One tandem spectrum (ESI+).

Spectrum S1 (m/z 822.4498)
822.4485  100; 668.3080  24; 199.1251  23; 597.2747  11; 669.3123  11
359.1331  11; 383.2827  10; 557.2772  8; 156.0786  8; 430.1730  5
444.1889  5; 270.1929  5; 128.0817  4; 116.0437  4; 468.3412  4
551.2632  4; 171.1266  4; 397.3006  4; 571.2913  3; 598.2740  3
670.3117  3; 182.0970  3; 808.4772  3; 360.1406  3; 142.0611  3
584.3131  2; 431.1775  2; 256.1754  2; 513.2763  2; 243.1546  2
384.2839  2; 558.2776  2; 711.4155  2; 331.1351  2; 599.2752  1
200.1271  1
By mass alone: 142.0611 C5H8N3O2+, 128.0817 C5H10N3O+. No formula scored well. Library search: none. Elutes at 2.9 min.

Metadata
Species: Lyngbya sp.
Instrument: impact HD
Sample: setting: Panama; extract: dichloromethane-methanol (2:1); material: cyanobacterial biomass
Dataset: Moorena bouillonii extracts
